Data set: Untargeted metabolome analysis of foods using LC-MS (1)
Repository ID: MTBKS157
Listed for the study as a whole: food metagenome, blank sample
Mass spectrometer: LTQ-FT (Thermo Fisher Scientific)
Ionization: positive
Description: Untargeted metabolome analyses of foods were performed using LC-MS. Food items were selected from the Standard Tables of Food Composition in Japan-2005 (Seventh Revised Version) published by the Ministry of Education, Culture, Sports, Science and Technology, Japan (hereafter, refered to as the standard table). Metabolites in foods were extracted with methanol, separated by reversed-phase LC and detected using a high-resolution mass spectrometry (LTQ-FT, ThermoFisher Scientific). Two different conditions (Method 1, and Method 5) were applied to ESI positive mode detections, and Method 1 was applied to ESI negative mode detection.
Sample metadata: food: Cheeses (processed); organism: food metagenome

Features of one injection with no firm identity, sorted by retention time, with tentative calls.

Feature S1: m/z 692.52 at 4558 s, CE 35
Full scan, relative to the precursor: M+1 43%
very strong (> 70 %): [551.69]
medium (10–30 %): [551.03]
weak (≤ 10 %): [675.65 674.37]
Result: Likely inorganic or metal-containing ion. (p = 0.65)

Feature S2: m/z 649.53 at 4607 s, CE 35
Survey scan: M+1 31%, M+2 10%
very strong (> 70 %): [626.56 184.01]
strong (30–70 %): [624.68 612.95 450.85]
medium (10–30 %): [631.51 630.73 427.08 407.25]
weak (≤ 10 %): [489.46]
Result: Likely inorganic or metal-containing ion. (p = 0.65)

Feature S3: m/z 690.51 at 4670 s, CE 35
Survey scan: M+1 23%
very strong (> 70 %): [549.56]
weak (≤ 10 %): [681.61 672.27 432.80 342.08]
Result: Likely inorganic or metal-containing ion. (p = 0.65)

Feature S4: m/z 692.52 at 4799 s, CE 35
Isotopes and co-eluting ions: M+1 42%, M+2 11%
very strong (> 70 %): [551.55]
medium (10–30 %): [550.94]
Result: Likely inorganic or metal-containing ion. A better scan would help confirm this. (p = 0.78)

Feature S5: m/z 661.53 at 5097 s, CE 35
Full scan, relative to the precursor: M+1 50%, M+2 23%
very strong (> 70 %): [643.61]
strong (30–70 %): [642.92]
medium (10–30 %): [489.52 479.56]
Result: Likely inorganic or metal-containing ion. (p = 0.65)

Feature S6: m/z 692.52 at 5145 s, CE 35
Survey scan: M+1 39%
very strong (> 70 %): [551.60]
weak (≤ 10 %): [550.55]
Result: Likely inorganic or metal-containing ion. (p = 0.65)

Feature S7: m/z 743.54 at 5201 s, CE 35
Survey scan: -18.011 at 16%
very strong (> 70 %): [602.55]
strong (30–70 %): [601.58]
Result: Best ion formula, uncertain: C41H77NO8P+. What was isolated is the M+1 isotope of that ion. (p = 0.64)

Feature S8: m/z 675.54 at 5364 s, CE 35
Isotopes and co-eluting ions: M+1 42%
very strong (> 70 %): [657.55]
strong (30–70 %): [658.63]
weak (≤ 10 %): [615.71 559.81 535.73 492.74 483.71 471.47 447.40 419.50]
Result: Likely inorganic or metal-containing ion. (p = 0.65)

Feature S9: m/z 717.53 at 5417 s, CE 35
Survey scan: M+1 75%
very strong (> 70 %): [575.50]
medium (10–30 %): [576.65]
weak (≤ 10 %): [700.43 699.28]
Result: Best ion formula, uncertain: C39H75NO8P+. What was isolated is the M+1 isotope of that ion. (p = 0.81)

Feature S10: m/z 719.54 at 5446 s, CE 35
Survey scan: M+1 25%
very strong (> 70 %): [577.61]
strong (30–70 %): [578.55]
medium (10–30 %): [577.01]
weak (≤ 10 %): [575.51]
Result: Best ion formula, uncertain: C39H77NO8P+. What was isolated is the M+1 isotope of that ion.

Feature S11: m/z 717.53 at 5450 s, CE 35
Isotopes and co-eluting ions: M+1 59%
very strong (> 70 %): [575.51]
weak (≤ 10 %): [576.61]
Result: Best ion formula, uncertain: C39H75NO8P+. What was isolated is the M+1 isotope of that ion. (p = 0.71)

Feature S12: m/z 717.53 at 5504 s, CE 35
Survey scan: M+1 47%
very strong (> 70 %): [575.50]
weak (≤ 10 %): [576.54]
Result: Best ion formula, uncertain: C39H75NO8P+. What was isolated is the M+1 isotope of that ion. (p = 0.69)

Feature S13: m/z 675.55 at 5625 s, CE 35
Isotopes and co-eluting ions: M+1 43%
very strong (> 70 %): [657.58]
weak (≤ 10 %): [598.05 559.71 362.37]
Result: Likely inorganic or metal-containing ion. (p = 0.65)

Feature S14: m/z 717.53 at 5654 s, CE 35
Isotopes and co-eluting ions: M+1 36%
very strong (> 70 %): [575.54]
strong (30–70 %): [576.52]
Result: Best ion formula, uncertain: C39H75NO8P+. What was isolated is the M+1 isotope of that ion. (p = 0.66)

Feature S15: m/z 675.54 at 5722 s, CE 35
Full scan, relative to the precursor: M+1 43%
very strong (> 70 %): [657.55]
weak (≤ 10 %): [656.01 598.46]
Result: Likely inorganic or metal-containing ion. (p = 0.65)

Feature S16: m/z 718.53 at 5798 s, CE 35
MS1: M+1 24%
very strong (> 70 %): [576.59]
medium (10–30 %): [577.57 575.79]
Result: Best ion formula, uncertain: C39H75NO8P+. What was isolated is the M+2 isotope of that ion.

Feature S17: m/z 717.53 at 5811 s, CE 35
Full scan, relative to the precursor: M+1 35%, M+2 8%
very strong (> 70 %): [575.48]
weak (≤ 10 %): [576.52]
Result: Best ion formula, uncertain: C39H75NO8P+. What was isolated is the M+1 isotope of that ion.

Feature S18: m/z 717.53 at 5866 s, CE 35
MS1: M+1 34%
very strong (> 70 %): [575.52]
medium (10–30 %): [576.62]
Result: Best ion formula, uncertain: C39H75NO8P+. What was isolated is the M+1 isotope of that ion. (p = 0.66)

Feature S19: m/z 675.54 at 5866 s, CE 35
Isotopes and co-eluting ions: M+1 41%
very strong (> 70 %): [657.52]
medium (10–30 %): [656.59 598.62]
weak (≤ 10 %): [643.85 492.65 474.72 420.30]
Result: Likely inorganic or metal-containing ion. (p = 0.65)

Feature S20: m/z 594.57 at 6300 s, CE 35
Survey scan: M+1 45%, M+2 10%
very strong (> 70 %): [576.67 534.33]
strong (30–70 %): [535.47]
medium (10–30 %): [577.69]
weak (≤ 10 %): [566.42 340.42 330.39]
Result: Likely inorganic or metal-containing ion. A better scan would help confirm this. (p = 0.78)

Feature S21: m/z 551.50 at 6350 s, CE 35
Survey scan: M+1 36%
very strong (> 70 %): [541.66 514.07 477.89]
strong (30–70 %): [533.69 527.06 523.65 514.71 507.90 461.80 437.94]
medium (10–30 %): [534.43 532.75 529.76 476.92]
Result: Likely inorganic or metal-containing ion. (p = 0.65)
